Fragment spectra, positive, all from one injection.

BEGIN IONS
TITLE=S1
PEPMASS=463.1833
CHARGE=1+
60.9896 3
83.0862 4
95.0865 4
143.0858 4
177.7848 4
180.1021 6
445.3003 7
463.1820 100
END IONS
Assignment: Best ion formula, uncertain: C24H28N2NaO6+. A better scan would help confirm this. Elutes at 228 s.
Assigned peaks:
463.1820 C24H28N2NaO6+ (precursor)
180.1021 C10H14NO2+
143.0858 C11H11+
95.0865 C7H11+
83.0862 C6H11+

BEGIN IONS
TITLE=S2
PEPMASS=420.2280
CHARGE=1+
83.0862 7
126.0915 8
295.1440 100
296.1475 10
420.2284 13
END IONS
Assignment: Ion C25H30N3O3+, likely [M+H]+ of C25H29N3O3; structure open. Elutes at 228 s.
Assigned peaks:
420.2284 C25H30N3O3+ (precursor)
295.1440 C18H19N2O2+ loss of C7H11NO
126.0915 C7H12NO+
83.0862 C6H11+

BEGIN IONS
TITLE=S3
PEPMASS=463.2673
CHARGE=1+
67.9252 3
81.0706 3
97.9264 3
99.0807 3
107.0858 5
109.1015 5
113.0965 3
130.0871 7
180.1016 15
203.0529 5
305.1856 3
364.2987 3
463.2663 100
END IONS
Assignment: Best ion formula, uncertain: C24H40NaO7+. A better scan would help confirm this. Elutes at 230 s.

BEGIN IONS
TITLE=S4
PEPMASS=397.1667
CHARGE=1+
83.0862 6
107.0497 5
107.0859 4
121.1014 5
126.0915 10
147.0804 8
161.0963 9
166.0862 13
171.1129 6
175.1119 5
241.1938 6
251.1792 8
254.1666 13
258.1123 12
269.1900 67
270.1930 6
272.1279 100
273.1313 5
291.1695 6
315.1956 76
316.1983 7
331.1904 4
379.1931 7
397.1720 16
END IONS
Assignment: Low-mass fragments fit 171.1129 C8H15N2O2+, 126.0915 C7H12NO+, 121.1014 C9H13+, 83.0862 C6H11+. Elutes at 231 s.

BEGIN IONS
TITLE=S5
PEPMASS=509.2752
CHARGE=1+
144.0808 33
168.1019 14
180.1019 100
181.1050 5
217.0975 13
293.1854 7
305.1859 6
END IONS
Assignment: Low-mass fragments fit 144.0808 C10H10N+. Formula candidates: C28H37N4O5+ (score 0.22, explains 87%). Elutes at 232 s.

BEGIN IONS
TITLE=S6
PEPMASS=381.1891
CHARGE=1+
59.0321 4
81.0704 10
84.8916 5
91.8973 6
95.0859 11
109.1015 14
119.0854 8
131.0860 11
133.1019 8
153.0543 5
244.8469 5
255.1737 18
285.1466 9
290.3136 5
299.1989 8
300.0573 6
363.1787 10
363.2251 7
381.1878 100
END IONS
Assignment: Precursor loses H2O to 363.1787. Low-mass fragments fit 133.1019 C10H13+, 131.0860 C10H11+, 119.0854 C9H11+, 109.1015 C8H13+, 95.0859 C7H11+, 81.0704 C6H9+. Elutes at 232 s.

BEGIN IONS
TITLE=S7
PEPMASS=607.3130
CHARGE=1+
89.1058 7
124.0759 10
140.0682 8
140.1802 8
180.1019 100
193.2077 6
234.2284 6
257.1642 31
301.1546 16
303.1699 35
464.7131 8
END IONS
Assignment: Ion C33H43N4O7+, likely [M+H]+ of C33H42N4O7; structure open. Elutes at 234 s.
Assigned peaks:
303.1699 C17H23N2O3+
301.1546 C17H21N2O3+
180.1019 C10H14NO2+
124.0759 C7H10NO+

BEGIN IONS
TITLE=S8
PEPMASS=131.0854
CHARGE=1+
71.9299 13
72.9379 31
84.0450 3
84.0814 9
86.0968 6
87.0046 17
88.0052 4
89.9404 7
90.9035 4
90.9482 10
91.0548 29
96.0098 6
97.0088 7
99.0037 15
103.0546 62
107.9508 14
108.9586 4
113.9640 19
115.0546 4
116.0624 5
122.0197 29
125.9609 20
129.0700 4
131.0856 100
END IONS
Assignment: Precursor loses C2H4 to 103.0546. Low-mass fragments fit 129.0700 C10H9+, 115.0546 C9H7+, 103.0546 C8H7+, 91.0548 C7H7+. Possible markers: 91.0548 (benzyl or tropylium). Elutes at 235 s.

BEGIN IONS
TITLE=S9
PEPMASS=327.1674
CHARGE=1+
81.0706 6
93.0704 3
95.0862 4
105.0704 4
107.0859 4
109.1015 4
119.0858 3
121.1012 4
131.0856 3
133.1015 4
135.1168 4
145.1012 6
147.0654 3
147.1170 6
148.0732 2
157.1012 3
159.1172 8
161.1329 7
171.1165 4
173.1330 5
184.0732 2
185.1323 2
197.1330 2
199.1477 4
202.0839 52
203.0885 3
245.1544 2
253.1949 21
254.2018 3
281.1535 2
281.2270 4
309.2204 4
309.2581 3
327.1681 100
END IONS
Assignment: Best ion formula, uncertain: C17H24N2NaO3+. A better scan would help confirm this. Elutes at 235 s.
Assigned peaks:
327.1681 C17H24N2NaO3+ (precursor)
245.1544 C16H21O2+ loss of CH3N2NaO
202.0839 C10H13NNaO2+ loss of C7H11NO
199.1477 C15H19+ loss of C2H5N2NaO3
197.1330 C15H17+ loss of C2H7N2NaO3
185.1323 C14H17+ loss of C3H7N2NaO3
184.0732 C10H11NNaO+ loss of C7H13NO2
173.1330 C13H17+ loss of C4H7N2NaO3
171.1165 C13H15+ loss of C4H9N2NaO3
161.1329 C12H17+ loss of C5H7N2NaO3
159.1172 C12H15+ loss of C5H9N2NaO3
157.1012 C12H13+ loss of C5H11N2NaO3
148.0732 C7H11NNaO+ loss of C10H13NO2
147.1170 C11H15+ loss of C6H9N2NaO3
145.1012 C11H13+ loss of C6H11N2NaO3
135.1168 C10H15+ loss of C7H9N2NaO3
133.1015 C10H13+ loss of C7H11N2NaO3
131.0856 C10H11+ loss of C7H13N2NaO3
121.1012 C9H13+
119.0858 C9H11+
109.1015 C8H13+
107.0859 C8H11+
105.0704 C8H9+
95.0862 C7H11+
93.0704 C7H9+
81.0706 C6H9+

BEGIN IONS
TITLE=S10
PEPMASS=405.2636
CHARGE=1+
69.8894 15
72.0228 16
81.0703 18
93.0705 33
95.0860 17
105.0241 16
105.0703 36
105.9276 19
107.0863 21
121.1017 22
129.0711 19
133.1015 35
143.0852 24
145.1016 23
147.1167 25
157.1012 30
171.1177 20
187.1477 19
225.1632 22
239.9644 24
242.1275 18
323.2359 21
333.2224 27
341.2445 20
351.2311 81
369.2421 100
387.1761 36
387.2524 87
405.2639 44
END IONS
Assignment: Ion C24H37O5+, likely [M+H]+ of C24H36O5; structure open. Elutes at 237 s.
Structure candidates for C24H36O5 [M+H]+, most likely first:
6,7-diketolithocholic acid, CC(CCC(=O)O)C1CCC2C3C(=O)C(=O)C4CC(O)CCC4(C)C3CCC12C 6%
2beta,3beta-Dihydroxy-6-oxo-5alpha-chol-7-en-24-oic acid, CC(CCC(=O)O)C1CCC2C3=CC(=O)C4CC(O)C(O)CC4(C)C3CCC21C 5%
7beta-hydroxy-3,12-dioxo-5beta-cholan-24-oate, CC(CCC(=O)O)C1CCC2C3C(O)CC4CC(=O)CCC4(C)C3CC(=O)C12C 4%
something else 85%
Assigned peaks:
405.2639 C24H37O5+ (precursor)
387.2524 C24H35O4+ loss of H2O
369.2421 C24H33O3+ loss of 2 H2O
333.2224 C24H29O+ loss of H8O4
225.1632 C17H21+ loss of C7H16O5
187.1477 C14H19+
171.1177 C13H15+
157.1012 C12H13+
147.1167 C11H15+
145.1016 C11H13+
143.0852 C11H11+
133.1015 C10H13+
129.0711 C10H9+
121.1017 C9H13+
107.0863 C8H11+
105.0703 C8H9+
95.0860 C7H11+
93.0705 C7H9+
81.0703 C6H9+

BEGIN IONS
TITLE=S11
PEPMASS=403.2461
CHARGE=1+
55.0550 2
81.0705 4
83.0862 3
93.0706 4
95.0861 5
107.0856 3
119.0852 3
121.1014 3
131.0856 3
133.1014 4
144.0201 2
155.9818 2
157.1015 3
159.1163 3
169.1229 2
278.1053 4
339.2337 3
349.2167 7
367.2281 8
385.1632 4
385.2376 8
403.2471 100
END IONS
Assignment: Ion C24H35O5+, likely [M+H]+ of C24H34O5; structure open. Class: Steroids and steroid derivatives. A better scan would help confirm this. Elutes at 238 s.
Structure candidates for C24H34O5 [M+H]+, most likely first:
Dehydrocholic acid, CC(CCC(=O)O)C1CCC2C3C(=O)CC4CC(=O)CCC4(C)C3CC(=O)C12C 30%
CC(CCC(=O)O)C1CCC2C3CC(=O)C4CC(=O)CCC4(C)C3CC(=O)C12C 5%
3,12,15-Trioxo-5beta-cholan-24-oic Acid, CC(CCC(=O)O)C1CC(=O)C2C3CCC4CC(=O)CCC4(C)C3CC(=O)C12C 4%
something else 61%
Assigned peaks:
403.2471 C24H35O5+ (precursor)
385.2376 C24H33O4+ loss of H2O
367.2281 C24H31O3+ loss of 2 H2O
349.2167 C24H29O2+ loss of 3 H2O
169.1229 C10H17O2+
159.1163 C12H15+
157.1015 C12H13+
133.1014 C10H13+
131.0856 C10H11+
121.1014 C9H13+
119.0852 C9H11+
107.0856 C8H11+
95.0861 C7H11+
93.0706 C7H9+
83.0862 C6H11+
81.0705 C6H9+
55.0550 C4H7+

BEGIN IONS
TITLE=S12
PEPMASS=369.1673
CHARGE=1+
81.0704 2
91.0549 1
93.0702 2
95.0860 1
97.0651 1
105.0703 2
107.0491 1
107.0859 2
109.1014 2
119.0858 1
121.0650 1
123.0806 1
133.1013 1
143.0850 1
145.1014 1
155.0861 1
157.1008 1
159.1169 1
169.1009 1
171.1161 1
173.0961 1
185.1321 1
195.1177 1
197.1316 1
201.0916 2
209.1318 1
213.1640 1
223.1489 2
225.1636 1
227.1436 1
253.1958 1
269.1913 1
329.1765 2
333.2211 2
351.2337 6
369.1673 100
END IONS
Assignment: Low-mass fragments fit 169.1009 C13H13+, 159.1169 C12H15+, 155.0861 C12H11+, 145.1014 C11H13+, 133.1013 C10H13+, 123.0806 C8H11O+, 121.0650 C8H9O+, 119.0858 C9H11+, 109.1014 C8H13+, 107.0859 C8H11+, 107.0491 C7H7O+, 105.0703 C8H9+, 97.0651 C6H9O+, 95.0860 C7H11+, 93.0702 C7H9+, 91.0549 C7H7+, 81.0704 C6H9+. Possible markers: 91.0549 (benzyl or tropylium). Elutes at 238 s.

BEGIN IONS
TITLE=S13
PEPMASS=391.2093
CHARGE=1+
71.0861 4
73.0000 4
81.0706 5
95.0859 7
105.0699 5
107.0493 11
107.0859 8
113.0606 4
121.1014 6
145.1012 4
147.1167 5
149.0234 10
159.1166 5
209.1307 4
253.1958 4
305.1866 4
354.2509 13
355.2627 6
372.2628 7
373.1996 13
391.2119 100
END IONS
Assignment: Best ion formula, uncertain: C20H32NaO6+. Elutes at 240 s.
Assigned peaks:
391.2119 C20H32NaO6+ (precursor)
373.1996 C20H30NaO5+ loss of H2O
253.1958 C19H25+ loss of CH7NaO6
159.1166 C12H15+
149.0234 C8H5O3+
147.1167 C11H15+
145.1012 C11H13+
121.1014 C9H13+
113.0606 C6H9O2+
107.0859 C8H11+
107.0493 C7H7O+
105.0699 C8H9+
95.0859 C7H11+
81.0706 C6H9+
71.0861 C5H11+

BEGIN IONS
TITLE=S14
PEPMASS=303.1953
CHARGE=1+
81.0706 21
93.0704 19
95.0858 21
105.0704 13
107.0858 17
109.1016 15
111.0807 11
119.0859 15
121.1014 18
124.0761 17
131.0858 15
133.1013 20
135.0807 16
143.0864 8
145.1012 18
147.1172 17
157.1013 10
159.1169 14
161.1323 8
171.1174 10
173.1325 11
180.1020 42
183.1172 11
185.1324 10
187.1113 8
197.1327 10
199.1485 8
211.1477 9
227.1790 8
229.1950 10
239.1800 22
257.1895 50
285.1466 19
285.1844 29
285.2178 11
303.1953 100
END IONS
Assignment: Best ion formula, uncertain: C19H27O3+. Possibly formed in the source. Elutes at 241 s.
Assigned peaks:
303.1953 C19H27O3+ (precursor)
285.1844 C19H25O2+ loss of H2O
257.1895 C18H25O+ loss of CH2O2
239.1800 C18H23+ loss of CH2O2 + H2O
229.1950 C17H25+ loss of C2H2O3
227.1790 C17H23+ loss of C2H4O3
211.1477 C16H19+ loss of C3H8O3
199.1485 C15H19+ loss of C4H8O3
197.1327 C15H17+ loss of C4H10O3
187.1113 C13H15O+ loss of C6H12O2
185.1324 C14H17+ loss of C5H10O3
183.1172 C14H15+ loss of C5H12O3
173.1325 C13H17+ loss of C6H10O3
171.1174 C13H15+ loss of C6H12O3
161.1323 C12H17+ loss of C7H10O3
159.1169 C12H15+ loss of C7H12O3
157.1013 C12H13+ loss of C7H14O3
147.1172 C11H15+ loss of C8H12O3
145.1012 C11H13+ loss of C8H14O3
143.0864 C11H11+ loss of C8H16O3
135.0807 C9H11O+ loss of C10H16O2
133.1013 C10H13+ loss of C9H14O3
131.0858 C10H11+ loss of C9H16O3
121.1014 C9H13+ loss of C10H14O3
119.0859 C9H11+ loss of C10H16O3
111.0807 C7H11O+ loss of C12H16O2
109.1016 C8H13+ loss of C11H14O3
107.0858 C8H11+ loss of C11H16O3
105.0704 C8H9+ loss of C11H18O3
95.0858 C7H11+
93.0704 C7H9+
81.0706 C6H9+

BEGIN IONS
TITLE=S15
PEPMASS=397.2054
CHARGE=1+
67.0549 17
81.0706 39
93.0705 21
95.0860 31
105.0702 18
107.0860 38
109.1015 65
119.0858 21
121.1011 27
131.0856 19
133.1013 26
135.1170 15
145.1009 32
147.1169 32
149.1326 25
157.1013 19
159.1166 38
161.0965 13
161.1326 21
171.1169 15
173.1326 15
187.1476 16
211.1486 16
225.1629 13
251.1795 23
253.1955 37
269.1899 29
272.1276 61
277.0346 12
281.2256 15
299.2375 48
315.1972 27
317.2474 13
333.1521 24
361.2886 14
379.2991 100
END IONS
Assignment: Low-mass fragments fit 173.1326 C13H17+, 171.1169 C13H15+, 161.1326 C12H17+, 159.1166 C12H15+, 157.1013 C12H13+, 149.1326 C11H17+, 147.1169 C11H15+, 145.1009 C11H13+, 135.1170 C10H15+, 133.1013 C10H13+, 131.0856 C10H11+, 121.1011 C9H13+, 119.0858 C9H11+, 109.1015 C8H13+, 107.0860 C8H11+, 105.0702 C8H9+, 95.0860 C7H11+, 93.0705 C7H9+, 81.0706 C6H9+. Elutes at 241 s.

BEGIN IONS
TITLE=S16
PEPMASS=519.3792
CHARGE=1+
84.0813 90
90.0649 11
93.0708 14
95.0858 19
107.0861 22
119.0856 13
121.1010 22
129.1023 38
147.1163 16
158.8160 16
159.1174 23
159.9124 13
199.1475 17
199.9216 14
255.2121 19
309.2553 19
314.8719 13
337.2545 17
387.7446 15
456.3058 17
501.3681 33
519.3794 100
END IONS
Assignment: Ion C30H51N2O5+, likely [M+H]+ of C30H50N2O5; structure open. Class: Steroids and steroid derivatives. Elutes at 242 s.
Structure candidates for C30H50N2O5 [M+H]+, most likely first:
CC(=CCC(=O)NC(CCCCN)C(=O)O)C1CCC2C3C(O)CC4CC(O)CCC4(C)C3CCC12C (in silico) 19%
something else 81%
Assigned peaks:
519.3794 C30H51N2O5+ (precursor)
501.3681 C30H49N2O4+ loss of H2O
255.2121 C19H27+
199.1475 C15H19+
159.1174 C12H15+
147.1163 C11H15+
129.1023 C6H13N2O+
121.1010 C9H13+
119.0856 C9H11+
107.0861 C8H11+
95.0858 C7H11+
93.0708 C7H9+
84.0813 C5H10N+

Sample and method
Species: Rattus norvegicus
MS platform: Q Exactive
Preparation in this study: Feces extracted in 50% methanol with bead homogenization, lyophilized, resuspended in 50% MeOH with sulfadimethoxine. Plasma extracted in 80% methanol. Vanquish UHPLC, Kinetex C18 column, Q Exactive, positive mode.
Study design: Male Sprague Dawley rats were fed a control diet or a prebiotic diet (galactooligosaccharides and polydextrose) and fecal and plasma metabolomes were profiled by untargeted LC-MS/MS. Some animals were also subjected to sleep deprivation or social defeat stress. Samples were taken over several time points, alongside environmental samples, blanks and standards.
Time: time point 2
Treatment: prebiotic diet (GOS and polydextrose)
Material: feces
Method: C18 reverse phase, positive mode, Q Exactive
Extract: methanol-water methanol-water (1:1)
Strain: Sprague Dawley
Latitude and longitude as deposited: 42.06 N, 87.67 W
Title: ONR Primary - Stool and Plasma
MassIVE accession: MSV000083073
